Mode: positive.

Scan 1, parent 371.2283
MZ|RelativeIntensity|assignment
129.101|0.03|C6H13N2O+
130.085|0.07|C6H12NO2+
147.075|0.02|C5H11N2O3+
147.115|0.08|C11H15+
148.119|0.02|
187.110|0.03|
188.068|0.03|
197.127|0.12|C10H17N2O2+
198.133|0.02|
215.142|0.02|C15H19O+
217.118|0.02|C9H17N2O4+
258.144|0.03|C11H20N3O4+
260.199|0.04|
371.228|1.00|precursor
ID: Tentative composition C17H31N4O5+. A better scan would help confirm this. RT = 64 s

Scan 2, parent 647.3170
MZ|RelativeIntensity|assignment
213.083|0.06|
244.134|0.17|
244.161|0.06|C10H22N5S+
245.126|0.06|
255.110|0.09|
272.135|0.05|
284.166|0.04|
389.203|0.04|
444.248|0.06|
470.239|0.06|
566.292|0.08|
583.321|0.29|
584.316|0.08|
647.316|1.00|precursor
ID: Tentative composition C26H47N8O9S+. A better scan would help confirm this. RT = 85 s

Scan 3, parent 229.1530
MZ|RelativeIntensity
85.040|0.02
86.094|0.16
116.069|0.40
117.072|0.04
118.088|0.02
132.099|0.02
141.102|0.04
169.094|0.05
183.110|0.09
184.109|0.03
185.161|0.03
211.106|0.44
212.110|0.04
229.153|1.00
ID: Ion formula C11H21N2O3+; adduct and structure open. A better scan would help confirm this. RT = 57 s

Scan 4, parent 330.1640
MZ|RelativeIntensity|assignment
120.065|0.73|C4H10NO3+
173.090|0.37|C7H13N2O3+
183.111|0.43|C9H15N2O2+
185.166|0.84|C10H21N2O+
187.106|0.32|C8H15N2O3+
199.179|0.49|C11H23N2O+
201.088|0.32|C8H13N2O4+
203.137|0.34|C9H19N2O3+
211.110|0.40|
213.161|0.74|C11H21N2O2+
217.122|1.00|
227.171|0.85|
243.131|0.52|C11H19N2O4+ loss of C3H5NO2
312.157|0.37|C14H22N3O5+ loss of H2O
ID: Tentative composition C14H24N3O6+. A better scan would help confirm this. RT = 80 s

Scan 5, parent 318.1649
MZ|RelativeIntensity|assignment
104.051|0.20|C7H6N+
129.101|0.19|C6H13N2O+
132.100|0.97|C6H14NO2+
155.118|0.20|C8H15N2O+
159.078|1.00|
185.093|0.19|C8H13N2O3+
187.070|0.80|C7H11N2O4+
188.076|0.19|
201.123|0.54|C9H17N2O3+
203.132|0.25|
217.135|0.29|
245.080|0.17|
300.158|0.35|C13H22N3O5+ loss of H2O
318.162|0.74|precursor
ID: Tentative composition C13H24N3O6+. A better scan would help confirm this. RT = 73 s.
Structure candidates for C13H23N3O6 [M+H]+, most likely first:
Glu-Gly-Ile, CCC(C)C(NC(=O)CNC(=O)C(N)CCC(=O)O)C(=O)O, p=12%
Glu-Gly-Leu, CC(C)CC(NC(=O)CNC(=O)C(N)CCC(=O)O)C(=O)O, p=4%
not listed, p=84%

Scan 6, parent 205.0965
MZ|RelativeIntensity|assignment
95.060|0.03|
144.081|0.05|C10H10N+ loss of CH3NO2
146.061|0.24|C9H8NO+ loss of C2H5NO
147.061|0.03|
157.135|0.03|
159.092|0.07|C10H11N2+ tryptophan immonium
170.056|0.05|
188.017|0.02|
188.070|1.00|C11H10NO2+ loss of NH3
189.076|0.15|
205.095|0.23|precursor
ID: [M+H]+ of C11H12N2O2, probably Tryptophan, NC(Cc1c[nH]c2ccccc12)C(=O)O. RT = 88 s.
Structure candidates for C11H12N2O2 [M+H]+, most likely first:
Tryptophan, NC(Cc1c[nH]c2ccccc12)C(=O)O, p=82%
not listed, p=18%

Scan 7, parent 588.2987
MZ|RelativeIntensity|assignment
187.108|0.76|C8H15N2O3+
188.110|0.19|
202.082|0.34|
285.116|0.55|
286.114|0.18|
303.130|0.40|
304.128|0.14|
360.219|0.14|
384.188|0.26|
385.195|0.16|
402.202|1.00|
403.178|0.14|
403.207|0.22|
588.297|0.65|precursor
ID: Tentative composition C24H42N7O10+. RT = 77 s

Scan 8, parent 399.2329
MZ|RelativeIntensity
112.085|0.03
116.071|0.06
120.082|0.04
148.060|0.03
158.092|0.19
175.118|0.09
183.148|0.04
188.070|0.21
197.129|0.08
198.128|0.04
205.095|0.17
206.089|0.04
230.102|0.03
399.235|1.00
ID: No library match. No formula scored well. Low-mass fragments fit 116.071 C5H10NO2+. RT = 68 s

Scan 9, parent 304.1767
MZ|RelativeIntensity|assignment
128.105|0.06|
132.100|0.07|
136.073|0.05|
173.089|0.06|
185.166|0.08|
187.109|0.05|
188.071|0.13|C11H10NO2+
203.143|0.08|
205.096|0.12|C11H13N2O2+ loss of C4H9N3
213.160|0.08|
217.135|0.09|C13H17N2O+ loss of C2H5N3O
245.124|0.42|
287.138|0.06|
304.174|1.00|precursor
ID: [M+H]+ of C15H21N5O2; a weak lead is N=C(N)NCCCC1NC(=O)C(Cc2ccccc2)NC1=O or something close to it. A better scan would help confirm this. RT = 70 s.
Structure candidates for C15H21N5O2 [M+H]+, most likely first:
N=C(N)NCCCC1NC(=O)C(Cc2ccccc2)NC1=O, p=55%
not listed, p=45%

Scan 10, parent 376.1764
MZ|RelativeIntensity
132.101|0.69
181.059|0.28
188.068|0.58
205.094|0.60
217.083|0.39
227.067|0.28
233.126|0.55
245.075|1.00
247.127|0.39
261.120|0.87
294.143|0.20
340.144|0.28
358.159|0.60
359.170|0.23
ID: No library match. No formula scored well. RT = 67 s

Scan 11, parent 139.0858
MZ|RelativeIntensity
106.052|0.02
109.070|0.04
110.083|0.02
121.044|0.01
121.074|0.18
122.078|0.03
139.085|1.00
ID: Ion formula C7H11N2O+; adduct and structure open. A better scan would help confirm this. RT = 65 s

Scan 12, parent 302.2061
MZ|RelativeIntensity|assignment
86.097|0.07|C5H12N+
159.113|0.14|C7H15N2O2+
173.088|0.09|
185.165|0.78|C10H21N2O+
186.168|0.11|
187.106|0.10|C8H15N2O3+
189.121|0.28|C8H17N2O3+
199.178|0.10|
203.135|0.08|
213.159|1.00|C11H21N2O2+ loss of C3H7NO2
214.157|0.09|
217.135|0.12|C13H17N2O+ loss of CH11NO3
245.129|0.29|
302.207|0.29|precursor
ID: Tentative composition C14H28N3O4+. RT = 66 s

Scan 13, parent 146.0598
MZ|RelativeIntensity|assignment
86.097|0.05|
91.056|0.05|C7H7+ loss of C2HNO
100.079|0.04|
118.065|0.41|C8H8N+ loss of CO
119.059|0.05|
122.015|0.02|
136.058|0.05|
146.059|1.00|precursor
ID: Ion formula C9H8NO+; adduct and structure open. Likely class: Indoles and derivatives. A better scan would help confirm this. RT = 59 s

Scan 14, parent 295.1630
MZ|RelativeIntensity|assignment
86.097|0.36|C5H12N+
120.081|0.49|C8H10N+
164.048|0.09|
166.086|1.00|C9H12NO2+
182.076|0.13|
186.092|0.13|C12H12NO+
187.107|0.23|C8H15N2O3+
202.084|0.12|C12H12NO2+ loss of C3H11NO2
232.085|0.10|
244.162|0.10|
247.145|0.13|C14H19N2O2+ loss of CH4O2
278.100|0.17|
293.160|0.46|
295.164|0.51|precursor
ID: Tentative composition C15H23N2O4+. A better scan would help confirm this. RT = 87 s

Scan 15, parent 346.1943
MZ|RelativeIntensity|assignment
86.097|0.33|C5H12N+
110.070|0.21|C5H8N3+
116.071|0.45|C5H10NO2+
118.088|0.60|C5H12NO2+
183.113|0.37|C9H15N2O2+
201.124|1.00|C9H17N2O3+
205.096|0.27|
217.080|0.20|C8H13N2O5+
229.117|0.80|C10H17N2O4+
233.092|0.27|C12H13N2O3+
247.122|0.21|
262.138|0.28|C10H20N3O5+ loss of C5H8O
328.188|0.44|C15H26N3O5+ loss of H2O
346.197|0.45|precursor
ID: Ion C15H28N3O6+, likely [M+H]+ of C15H27N3O6; structure open. A better scan would help confirm this. RT = 71 s.
Structure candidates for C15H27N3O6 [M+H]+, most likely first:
Glu-Val-Val, CC(C)C(NC(=O)C(NC(=O)C(N)CCC(=O)O)C(C)C)C(=O)O, p=26%
not listed, p=74%

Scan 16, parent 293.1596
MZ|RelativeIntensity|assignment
137.109|0.04|C8H13N2+
139.124|0.06|C8H15N2+
182.081|0.04|C9H12NO3+
204.147|0.03|
219.160|0.32|C12H19N4+ loss of C2H2O3
220.164|0.05|
221.174|0.10|C12H21N4+ loss of C2O3
247.116|0.03|C12H15N4O2+ loss of C2H6O
247.151|0.23|
248.158|0.04|
251.102|0.04|
265.165|0.04|C13H21N4O2+ loss of CO
275.149|0.06|C14H19N4O2+ loss of H2O
293.160|1.00|precursor
ID: Tentative composition C14H21N4O3+. A better scan would help confirm this. RT = 70 s

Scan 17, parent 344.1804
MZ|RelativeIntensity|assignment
102.054|0.05|C4H8NO2+
116.071|0.90|C5H10NO2+
118.086|0.06|C5H12NO2+
183.111|0.08|C9H15N2O2+
185.164|0.07|C10H21N2O+
187.105|0.09|
199.104|0.12|
201.124|0.35|C9H17N2O3+
213.159|0.14|C11H21N2O2+
227.104|0.36|C10H15N2O4+
229.118|0.98|C10H17N2O4+
230.118|0.16|C14H16NO2+
245.114|0.06|C10H17N2O5+ loss of C5H9NO
344.181|1.00|precursor
ID: [M+H]+ of C15H25N3O6; a weak lead is Val-Glu-Pro, CC(C)C(N)C(=O)NC(CCC(=O)O)C(=O)N1CCCC1C(=O)O or something close to it. RT = 47 s.
Structure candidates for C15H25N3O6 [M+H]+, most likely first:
Val-Glu-Pro, CC(C)C(N)C(=O)NC(CCC(=O)O)C(=O)N1CCCC1C(=O)O, p=62%
Glu-Val-Pro, CC(C)C(NC(=O)C(N)CCC(=O)O)C(=O)N1CCCC1C(=O)O, p=7%
not listed, p=31%

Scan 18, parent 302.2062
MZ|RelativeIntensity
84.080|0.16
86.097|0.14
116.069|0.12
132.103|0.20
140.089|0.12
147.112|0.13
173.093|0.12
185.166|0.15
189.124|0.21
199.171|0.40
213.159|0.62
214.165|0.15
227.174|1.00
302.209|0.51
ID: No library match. Candidate ion formulas, none certain: C14H28N3O4+ 0.21. Neutral losses: C2H5NO2 to 227.174. Low-mass fragments fit 116.069 C5H10NO2+, 86.097 C5H12N+, 84.080 C5H10N+. RT = 86 s

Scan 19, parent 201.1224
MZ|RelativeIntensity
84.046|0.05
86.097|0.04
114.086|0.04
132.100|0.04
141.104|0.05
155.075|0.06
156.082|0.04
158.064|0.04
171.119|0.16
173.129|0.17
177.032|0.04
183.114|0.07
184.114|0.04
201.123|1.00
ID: Ion formula C9H17N2O3+; adduct and structure open. A better scan would help confirm this. RT = 78 s

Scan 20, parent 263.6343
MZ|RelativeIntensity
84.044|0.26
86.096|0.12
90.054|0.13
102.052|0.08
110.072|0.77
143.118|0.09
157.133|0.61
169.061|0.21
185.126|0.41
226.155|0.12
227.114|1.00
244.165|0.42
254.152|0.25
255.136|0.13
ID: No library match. No formula scored well. RT = 52 s

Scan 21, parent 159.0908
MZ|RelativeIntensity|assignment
76.041|0.02|
117.045|0.02|C7H5N2+ loss of C3H6
117.064|0.01|
118.058|0.01|
132.081|0.10|C9H10N+ loss of HCN
141.960|0.01|
142.061|0.01|
143.071|0.01|
146.061|0.02|
157.077|0.02|
159.091|1.00|precursor
ID: Ion C10H11N2+, likely [M+H]+ of C10H10N2; structure open. RT = 68 s.
Structure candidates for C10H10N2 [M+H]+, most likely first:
2,3,6,7-tetrahydropyrrolo[2,3-f]indole, c1c2c(cc3c1=NCC3)=NCC2, p=30%
1,5-Naphthalenediamine, Nc1cccc2c(N)cccc12, p=13%
3,6-dimethyl-2,7-naphthyridine, Cc1cc2cc(C)ncc2cn1, p=7%
not listed, p=50%

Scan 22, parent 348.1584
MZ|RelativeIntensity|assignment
86.096|0.18|C5H12N+
116.069|1.00|
157.098|0.37|C7H13N2O2+
183.110|0.26|C9H15N2O2+
201.124|0.30|C9H17N2O3+
205.097|0.48|C11H13N2O2+
207.109|0.21|
229.120|0.37|C10H17N2O4+
230.120|0.22|C11H20NO2S+
233.096|0.66|C9H17N2O3S+
235.107|0.19|C12H15N2O3+
244.127|0.47|C10H18N3O4+
247.108|0.17|
341.222|0.17|
ID: Ion C14H26N3O5S+, likely [M+H]+ of C14H25N3O5S; structure open. RT = 83 s.
Structure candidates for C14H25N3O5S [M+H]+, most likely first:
Thr-Met-Pro, CSCCC(NC(=O)C(N)C(C)O)C(=O)N1CCCC1C(=O)O, p=43%
not listed, p=57%

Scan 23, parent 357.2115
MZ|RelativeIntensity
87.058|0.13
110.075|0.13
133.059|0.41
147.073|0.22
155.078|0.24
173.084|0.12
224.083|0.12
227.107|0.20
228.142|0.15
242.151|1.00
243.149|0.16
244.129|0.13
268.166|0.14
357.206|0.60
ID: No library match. No formula scored well. RT = 84 s

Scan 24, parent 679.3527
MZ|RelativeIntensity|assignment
235.080|0.06|
244.125|0.24|
249.099|0.14|
266.124|0.24|
288.109|0.09|
304.099|0.07|
305.136|0.10|
323.146|0.22|
408.236|0.15|
436.227|0.29|
437.228|0.10|
444.245|0.06|
582.323|0.07|C26H44N7O8+ loss of C3H3N3O
679.349|1.00|precursor
ID: Tentative composition C29H47N10O9+. RT = 87 s.
Structure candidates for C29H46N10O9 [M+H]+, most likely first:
CC(C)CC(NC(=O)CNC(=O)C(CCC(N)=O)NC(=O)C(N)Cc1cnc[nH]1)C(=O)N1CCCC1C(=O)NC(CCC(N)=O)C(=O)O, p=43%
not listed, p=57%

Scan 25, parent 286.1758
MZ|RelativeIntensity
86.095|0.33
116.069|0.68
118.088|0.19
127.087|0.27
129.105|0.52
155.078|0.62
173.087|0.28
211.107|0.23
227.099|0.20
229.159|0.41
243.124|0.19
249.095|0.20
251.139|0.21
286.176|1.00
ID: Ion formula C13H24N3O4+; adduct and structure open. A better scan would help confirm this. RT = 91 s

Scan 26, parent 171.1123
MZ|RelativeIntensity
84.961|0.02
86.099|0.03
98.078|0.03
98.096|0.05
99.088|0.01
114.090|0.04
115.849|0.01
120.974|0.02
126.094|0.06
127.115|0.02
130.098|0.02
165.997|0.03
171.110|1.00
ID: Ion C8H15N2O2+, likely [M+H]+ of C8H14N2O2; structure open. RT = 72 s

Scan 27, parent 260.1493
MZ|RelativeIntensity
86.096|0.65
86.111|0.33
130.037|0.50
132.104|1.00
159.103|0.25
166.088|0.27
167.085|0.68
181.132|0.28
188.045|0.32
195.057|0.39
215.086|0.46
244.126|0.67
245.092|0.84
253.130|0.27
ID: Tentative composition C12H22NO5+. A better scan would help confirm this. Much of the strong signal is not assigned to this ion. RT = 83 s

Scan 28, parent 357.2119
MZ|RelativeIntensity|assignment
132.099|0.09|
133.061|0.05|C4H9N2O3+
183.149|0.10|C10H19N2O+
189.109|0.05|
211.143|0.07|C11H19N2O2+
213.158|0.06|C11H21N2O2+
227.103|0.06|C10H15N2O4+
227.175|0.05|C12H23N2O2+
239.110|0.05|
242.151|0.08|C11H20N3O3+
244.127|0.51|C10H18N3O4+
245.126|0.07|
339.171|0.05|
357.211|1.00|precursor
ID: Tentative composition C16H29N4O5+. RT = 59 s.
Structure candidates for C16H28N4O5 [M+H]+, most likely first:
Ile-Pro-Gln, CCC(C)C(N)C(=O)N1CCCC1C(=O)NC(CCC(N)=O)C(=O)O, p=21%
Leu-Pro-Gln, CC(C)CC(N)C(=O)N1CCCC1C(=O)NC(CCC(N)=O)C(=O)O, p=5%
not listed, p=74%

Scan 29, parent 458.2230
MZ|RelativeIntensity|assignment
183.110|0.14|C4H15N4O4+
201.116|0.10|
211.106|0.15|
213.093|0.06|C14H13O2+
215.138|0.19|C10H19N2O3+
229.119|0.21|
229.154|0.32|C11H21N2O3+
230.111|1.00|
231.166|0.09|
244.129|0.51|C10H18N3O4+
245.111|0.07|
245.134|0.09|
456.273|0.09|
458.219|0.07|precursor
ID: Ion C19H32N5O8+, likely [M+H]+ of C19H31N5O8; structure open. RT = 81 s.
Structure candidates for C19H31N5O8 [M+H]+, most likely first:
CC(C)C(NC(=O)C(N)CCC(=O)O)C(=O)N1CCCC1C(=O)NC(CC(N)=O)C(=O)O (in silico), p=16%
not listed, p=84%

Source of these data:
Sample origin: Staphylococcus epidermidis
Instrument: maXis
Preparation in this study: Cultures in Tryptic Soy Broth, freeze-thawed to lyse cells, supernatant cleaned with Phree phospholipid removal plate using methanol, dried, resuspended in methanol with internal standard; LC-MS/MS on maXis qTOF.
Sample: extract: methanol; setting: healthy human skin isolate; material: bacterial culture supernatant extract; medium: Tryptic Soy Broth
Title: Staphylococcus healthy skin isolates
